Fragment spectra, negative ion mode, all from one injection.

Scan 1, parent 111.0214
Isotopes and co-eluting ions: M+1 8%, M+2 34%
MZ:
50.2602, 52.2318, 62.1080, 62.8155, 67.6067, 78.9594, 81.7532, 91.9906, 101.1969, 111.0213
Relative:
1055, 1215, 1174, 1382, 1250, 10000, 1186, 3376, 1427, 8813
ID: Likely inorganic or metal-containing ion. A better scan would help confirm this. (p = 0.78). Observed at 11.8 min. Collision energy 53.

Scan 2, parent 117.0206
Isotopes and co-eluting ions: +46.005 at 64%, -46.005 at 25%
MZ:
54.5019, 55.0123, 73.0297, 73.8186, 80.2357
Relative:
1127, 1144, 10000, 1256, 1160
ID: Tentative composition C5HN4-. Another ion of the same compound would help confirm this. Observed at 11.9 min. Collision energy 53.

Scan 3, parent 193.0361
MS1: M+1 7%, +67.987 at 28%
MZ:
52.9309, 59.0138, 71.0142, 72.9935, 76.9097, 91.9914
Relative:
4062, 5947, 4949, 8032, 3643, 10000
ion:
-, C2H3O2-, C3H3O2-, C2HO3-, -, -
ID: C6H9O7-; most likely C6H10O7 as [M-H]-. No structure assigned. (p = 0.84). Observed at 11.9 min. Collision energy 53.
Chance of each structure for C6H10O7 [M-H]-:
14% 2,3,4,5-tetrahydroxy-6-oxohexanoic acid, O=CC(O)C(O)C(O)C(O)C(=O)O
12% Glucuronic acid, O=C(O)C1OC(O)C(O)C(O)C1O
6% 5-Keto-D-gluconate, O=C(O)C(O)C(O)C(O)C(=O)CO
5% 3-dehydro-gulonate, O=C(O)C(O)C(=O)C(O)C(O)CO
5% 8-(hydroxymethyl)-1,2,7-trioxaspiro[2.5]octane-4,5,6-triol, OCC1OC(O)C(O)C(O)C12OO2
58% not listed

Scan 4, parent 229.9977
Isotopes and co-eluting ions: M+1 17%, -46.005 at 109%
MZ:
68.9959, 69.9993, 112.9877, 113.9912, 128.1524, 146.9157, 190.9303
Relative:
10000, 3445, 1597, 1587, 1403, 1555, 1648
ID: Tentative composition C4H3F6O4-. What was isolated is the M+1 isotope of that ion. Observed at 11.9 min. Collision energy 53.

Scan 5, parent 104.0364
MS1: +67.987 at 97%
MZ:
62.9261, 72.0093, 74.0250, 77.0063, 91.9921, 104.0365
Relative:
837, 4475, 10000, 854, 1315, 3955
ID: Mass differences fit CH2O to 74.0250, CH4O to 72.0093. By mass alone: 74.0250 C2H4NO2-, 72.0093 C2H2NO2-. Often a marker: 74.0250 (glycinate); isomers are possible. No confident formula. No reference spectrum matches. Observed at 12.0 min. Collision energy 53.

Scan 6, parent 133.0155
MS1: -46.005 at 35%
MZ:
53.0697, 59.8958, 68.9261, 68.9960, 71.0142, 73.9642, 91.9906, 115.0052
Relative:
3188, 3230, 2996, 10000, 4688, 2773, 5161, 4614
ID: Tentative composition C5HN4O-. A better scan would help confirm this. Much of the strong signal is not assigned to this ion. Observed at 12.0 min. Collision energy 53.

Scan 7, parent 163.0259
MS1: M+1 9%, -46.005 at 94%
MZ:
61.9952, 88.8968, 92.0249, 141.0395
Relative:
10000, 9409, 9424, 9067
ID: Tentative composition C6H3N4O2-. Much of the strong signal is not assigned to this ion. Observed at 12.0 min. Collision energy 53.

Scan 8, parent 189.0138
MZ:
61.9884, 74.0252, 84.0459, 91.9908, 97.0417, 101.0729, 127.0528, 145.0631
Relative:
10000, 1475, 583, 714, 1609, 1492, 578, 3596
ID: By mass alone: 74.0252 C2H4NO2-. No confident formula. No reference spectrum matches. The spectrum may be mixed. Observed at 12.0 min. Collision energy 53.

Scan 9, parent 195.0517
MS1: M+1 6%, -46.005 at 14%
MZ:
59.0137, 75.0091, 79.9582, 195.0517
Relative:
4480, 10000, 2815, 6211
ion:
C2H3O2-, C2H3O3-, -, precursor
ID: Tentative composition C6H11O7-. A better scan would help confirm this. (p = 0.83). Observed at 12.0 min. Collision energy 53.

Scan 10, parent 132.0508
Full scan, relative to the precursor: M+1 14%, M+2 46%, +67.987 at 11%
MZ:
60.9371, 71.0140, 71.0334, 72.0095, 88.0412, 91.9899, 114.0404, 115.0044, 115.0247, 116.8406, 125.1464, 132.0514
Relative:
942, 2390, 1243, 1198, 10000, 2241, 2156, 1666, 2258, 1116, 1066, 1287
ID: Mass differences fit NH3 to 115.0247, H2O to 114.0404. No confident formula. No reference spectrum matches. Observed at 12.0 min. Collision energy 53.

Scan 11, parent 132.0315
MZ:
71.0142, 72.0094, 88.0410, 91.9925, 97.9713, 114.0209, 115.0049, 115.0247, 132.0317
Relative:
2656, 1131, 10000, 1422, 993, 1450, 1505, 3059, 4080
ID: Mass differences fit CO2 to 88.0410. By mass alone: 72.0094 C2H2NO2-, 71.0142 C3H3O2-. No confident formula. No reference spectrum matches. The spectrum may be mixed. Observed at 12.0 min. Collision energy 53.

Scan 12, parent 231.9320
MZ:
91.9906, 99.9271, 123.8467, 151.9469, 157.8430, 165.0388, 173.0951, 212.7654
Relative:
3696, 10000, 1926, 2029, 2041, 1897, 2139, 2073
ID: Likely inorganic or metal-containing ion. (p = 0.65). Observed at 12.1 min. Collision energy 53.

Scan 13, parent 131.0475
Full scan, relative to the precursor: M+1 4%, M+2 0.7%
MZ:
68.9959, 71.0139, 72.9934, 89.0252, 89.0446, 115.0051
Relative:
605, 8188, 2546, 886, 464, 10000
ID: By mass alone: 72.9934 C2HO3-, 71.0139 C3H3O2-. No confident formula. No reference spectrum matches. Observed at 12.1 min. Collision energy 53.

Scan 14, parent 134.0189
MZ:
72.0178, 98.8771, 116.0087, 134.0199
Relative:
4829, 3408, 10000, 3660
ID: Tentative composition C5HN4O-. What was isolated is the M+1 isotope of that ion. The spectrum may be mixed. Observed at 12.1 min. Collision energy 53.

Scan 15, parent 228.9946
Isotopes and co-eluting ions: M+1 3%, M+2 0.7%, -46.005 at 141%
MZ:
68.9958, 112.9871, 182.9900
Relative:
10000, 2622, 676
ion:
CF3-, -, -
ID: Tentative composition C4H3F6O4-. (p = 0.84). Observed at 12.1 min. Collision energy 53.

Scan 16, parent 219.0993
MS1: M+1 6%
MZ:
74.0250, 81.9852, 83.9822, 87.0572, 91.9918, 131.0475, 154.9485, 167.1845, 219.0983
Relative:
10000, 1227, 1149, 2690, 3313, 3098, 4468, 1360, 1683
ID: Tentatively threonyl-threonine, CC(O)C(N)C(=O)NC(C(=O)O)C(C)O or a related isomer (C8H16N2O5, [M-H]-). Observed at 12.2 min. Collision energy 53.

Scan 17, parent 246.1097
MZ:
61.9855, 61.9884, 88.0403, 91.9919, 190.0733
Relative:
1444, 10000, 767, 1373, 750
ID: Candidate ion formulas, none certain: C9H16N3O5- (score 0.62, explains 55%). Under C9H16N3O5-: fragment formulas: 190.0733 C7H12NO5-, 88.0403 C3H6NO2-. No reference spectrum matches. The spectrum may be mixed. Observed at 12.2 min. Collision energy 53.

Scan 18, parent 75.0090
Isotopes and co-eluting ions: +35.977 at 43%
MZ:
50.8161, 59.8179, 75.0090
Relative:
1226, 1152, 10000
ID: Composition C2H3O3-; not identified further. Possibly formed in the source. Observed at 12.2 min. Collision energy 53.

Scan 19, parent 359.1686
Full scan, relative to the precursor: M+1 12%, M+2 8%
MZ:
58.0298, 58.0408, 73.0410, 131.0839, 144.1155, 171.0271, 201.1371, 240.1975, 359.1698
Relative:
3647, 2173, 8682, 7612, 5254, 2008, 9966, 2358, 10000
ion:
C2H4NO-, -, C2H5N2O-, -, -, -, -, -, precursor
ID: Tentative composition C13H23N6O6-. (p = 0.50). Observed at 12.3 min. Collision energy 53.

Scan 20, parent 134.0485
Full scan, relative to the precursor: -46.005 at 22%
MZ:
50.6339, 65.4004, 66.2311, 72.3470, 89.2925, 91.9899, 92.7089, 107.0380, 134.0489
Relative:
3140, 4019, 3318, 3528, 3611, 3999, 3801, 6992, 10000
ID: Tentative composition C3H9N3OP-. Possibly formed in the source. Much of the strong signal is not assigned to this ion. Observed at 12.3 min. Collision energy 53.

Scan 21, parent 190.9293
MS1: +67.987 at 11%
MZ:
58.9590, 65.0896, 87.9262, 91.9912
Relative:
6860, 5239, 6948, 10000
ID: Likely inorganic or metal-containing ion. A better scan would help confirm this. (p = 0.78). Observed at 12.3 min. Collision energy 53.

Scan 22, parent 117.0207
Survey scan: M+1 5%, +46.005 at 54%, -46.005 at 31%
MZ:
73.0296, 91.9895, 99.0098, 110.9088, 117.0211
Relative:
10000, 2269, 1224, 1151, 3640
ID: Composition C5HN4-; not identified further. Another ion of the same compound would help confirm this. Observed at 12.3 min. Collision energy 53.

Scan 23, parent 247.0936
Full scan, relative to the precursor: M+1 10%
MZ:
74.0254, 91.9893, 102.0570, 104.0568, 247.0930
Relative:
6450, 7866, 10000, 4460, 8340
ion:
C2H4NO2-, -, C4H8NO2-, -, precursor
ID: Tentative composition C9H15N2O6-. A better scan would help confirm this. (p = 0.69). Observed at 12.3 min. Collision energy 53.

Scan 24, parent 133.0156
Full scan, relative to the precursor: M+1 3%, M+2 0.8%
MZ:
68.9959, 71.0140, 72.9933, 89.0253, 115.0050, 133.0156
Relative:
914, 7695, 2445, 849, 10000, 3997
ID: Tentative composition C5HN4O-. A better scan would help confirm this. Observed at 12.4 min. Collision energy 53.

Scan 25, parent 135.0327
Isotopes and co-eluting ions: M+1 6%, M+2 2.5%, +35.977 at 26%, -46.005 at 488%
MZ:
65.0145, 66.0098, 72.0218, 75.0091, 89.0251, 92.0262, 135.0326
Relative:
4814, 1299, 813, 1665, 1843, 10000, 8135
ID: Mass differences fit HNCO to 92.0262. No confident formula. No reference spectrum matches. Observed at 12.4 min. Collision energy 53.

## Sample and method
Source: Mus musculus
Acquired on: Thermo Q Exactive Orbitrap
Study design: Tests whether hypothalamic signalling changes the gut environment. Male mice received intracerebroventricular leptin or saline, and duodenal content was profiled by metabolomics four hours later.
Treatment: intracerebroventricular leptin
Dose: 3 µg per mouse
Time: 4 h after injection
Material: duodenum intestinal content
This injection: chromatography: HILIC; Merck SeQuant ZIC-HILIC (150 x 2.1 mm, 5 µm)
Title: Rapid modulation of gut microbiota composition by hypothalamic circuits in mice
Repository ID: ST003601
